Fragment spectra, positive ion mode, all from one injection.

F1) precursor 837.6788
654.6162 100
778.6085 43 C44H86NNaO6P+ (C3H9N lost)
146.9818 10 C2H5NaO4P+
837.6805 4 C47H95N2NaO6P+ precursor
632.6354 2
614.6238 2
Which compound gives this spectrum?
Probably SM 42:1;O2, C47H95N2O6P, as [M+Na]+. (p = 0.83). RT 24.3 min.

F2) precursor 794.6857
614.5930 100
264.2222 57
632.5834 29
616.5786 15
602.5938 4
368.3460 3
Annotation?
The ion is C48H92NO7+. A better scan would help confirm this. RT 24.4 min.

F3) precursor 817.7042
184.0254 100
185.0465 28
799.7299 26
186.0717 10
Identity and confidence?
Ion formula probably C47H96N2O6P+. What was isolated is the M+2 isotope of that ion. RT 24.5 min.

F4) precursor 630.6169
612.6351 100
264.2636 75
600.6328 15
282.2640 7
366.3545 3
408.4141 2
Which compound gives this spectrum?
Ion formula probably C42H80NO2+. Some main peaks are unassigned, so the spectrum may be mixed. RT 24.5 min.

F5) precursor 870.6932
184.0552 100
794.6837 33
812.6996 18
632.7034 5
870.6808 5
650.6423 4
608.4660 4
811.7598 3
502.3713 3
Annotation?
Ion formula probably C50H97NO8P+. Some main peaks are unassigned, so the spectrum may be mixed. RT 24.5 min.

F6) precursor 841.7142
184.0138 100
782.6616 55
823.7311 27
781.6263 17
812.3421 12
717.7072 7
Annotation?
The ion is C49H98N2O6P+. A better scan would help confirm this. RT 24.5 min.

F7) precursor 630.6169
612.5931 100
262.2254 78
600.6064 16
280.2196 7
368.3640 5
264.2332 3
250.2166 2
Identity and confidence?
Ion formula probably C42H80NO2+. A better scan would help confirm this. Some main peaks are unassigned, so the spectrum may be mixed. RT 24.6 min.

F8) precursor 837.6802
654.6165 100
778.6088 43 C44H86NNaO6P+ (C3H9N lost)
146.9819 10 C2H5NaO4P+
837.6908 7 C47H95N2NaO6P+ precursor
632.6343 3
614.6247 2
Identity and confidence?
Probably SM 42:1;O2, C47H95N2O6P, as [M+Na]+. (p = 0.83). RT 24.6 min.

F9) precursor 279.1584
149.0233 100 C8H5O3+
262.1800 5
Identity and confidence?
Likely formula C16H22O4 ([M+H]+, ion C16H23O4+). (p = 0.85). RT 24.8 min.
Possible structures for C16H22O4 [M+H]+ (probability): Dibutyl phthalate, CCCCOC(=O)c1ccccc1C(=O)OCCCC: 0.29 | Diisobutyl phthalate, CC(C)COC(=O)c1ccccc1C(=O)OCC(C)C: 0.08 | Octyl hydrogen phthalate, CCCCCCCCOC(=O)c1ccccc1C(=O)O: 0.06 | something else: 0.57

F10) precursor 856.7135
184.0012 100 C3H7NO6P+
796.6584 7 C47H91NO6P+ (C3H8O lost)
797.6198 7
592.5244 3
838.7190 3
599.4950 3
What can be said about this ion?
Ion formula probably C50H99NO7P+. A better scan would help confirm this. (p = 0.71). RT 24.9 min.

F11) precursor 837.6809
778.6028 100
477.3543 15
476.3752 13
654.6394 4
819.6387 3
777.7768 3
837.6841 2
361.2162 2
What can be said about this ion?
Ion formula probably C47H95N2NaO6P+. RT 24.9 min.

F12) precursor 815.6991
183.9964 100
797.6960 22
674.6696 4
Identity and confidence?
The ion is C47H96N2O6P+. A better scan would help confirm this. RT 24.9 min.

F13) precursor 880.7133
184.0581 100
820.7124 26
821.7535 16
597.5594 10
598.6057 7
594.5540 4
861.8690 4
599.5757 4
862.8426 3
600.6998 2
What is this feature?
Ion formula probably C52H99NO7P+. A better scan would help confirm this. RT 24.9 min.

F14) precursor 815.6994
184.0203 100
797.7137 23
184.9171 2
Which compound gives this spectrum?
The ion is C47H96N2O6P+. A better scan would help confirm this. RT 25.1 min.

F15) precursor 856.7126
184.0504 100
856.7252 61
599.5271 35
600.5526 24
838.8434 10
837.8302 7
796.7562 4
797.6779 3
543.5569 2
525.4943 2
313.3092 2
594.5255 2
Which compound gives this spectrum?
Ion formula probably C50H99NO7P+. A better scan would help confirm this. (p = 0.75). RT 25.1 min.

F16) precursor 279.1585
149.0233 100 C8H5O3+
262.1797 4
128.9531 3
198.7612 2
Which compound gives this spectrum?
Likely formula C16H22O4 ([M+H]+, ion C16H23O4+). (p = 0.98). RT 25.1 min.
Possible structures for C16H22O4 [M+H]+ (probability): Dibutyl phthalate, CCCCOC(=O)c1ccccc1C(=O)OCCCC: 0.30 | Diisobutyl phthalate, CC(C)COC(=O)c1ccccc1C(=O)OCC(C)C: 0.11 | MEHP, CCCCC(CC)COC(=O)c1ccccc1C(=O)O: 0.07 | Octyl hydrogen phthalate, CCCCCCCCOC(=O)c1ccccc1C(=O)O: 0.05 | something else: 0.47

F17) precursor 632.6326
614.5983 100 C42H78O2+•
264.2453 66
278.2433 17
602.6061 16
282.2455 6
368.3652 4
Annotation?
Ion formula probably C42H82NO2+. A better scan would help confirm this. (p = 0.70). RT 25.2 min.

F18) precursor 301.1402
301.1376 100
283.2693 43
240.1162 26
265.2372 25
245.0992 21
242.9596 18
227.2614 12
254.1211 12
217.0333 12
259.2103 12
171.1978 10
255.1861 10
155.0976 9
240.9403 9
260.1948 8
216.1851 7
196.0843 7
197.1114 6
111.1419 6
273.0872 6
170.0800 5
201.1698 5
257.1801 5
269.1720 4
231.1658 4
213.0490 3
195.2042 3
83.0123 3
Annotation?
Fragments with one fitting formula: 83.0123 C4H3O2+. RT 25.2 min.

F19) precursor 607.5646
607.5655 100 C39H75O4+ precursor
95.0852 28 C7H11+
109.1010 22 C8H13+
97.1009 14 C7H13+
123.1167 13 C9H15+
267.2684 12 C18H35O+
495.2662 11
111.1168 7 C8H15+
137.1325 7 C10H17+
249.2577 4 C18H33+
151.1484 3 C11H19+
551.3265 2
125.1328 2 C9H17+
439.2005 2
582.7939 1
263.9971 1
344.9517 1
381.7794 1
235.2713 1
210.9214 1
153.1623 1
192.9015 1
377.6717 1
90.8842 1
588.6490 1
311.8115 1
311.8253 1
99.9877 1
What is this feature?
The ion is C39H75O4+. Likely class: Glycerolipids. (p = 1.00). RT 25.2 min.

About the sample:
Species: Homo sapiens
Mass spectrometer: LTQ Velos ETD
Material: blood plasma
Clinical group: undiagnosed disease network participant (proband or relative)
Method: LC-MS/MS lipidomics positive mode
Dataset: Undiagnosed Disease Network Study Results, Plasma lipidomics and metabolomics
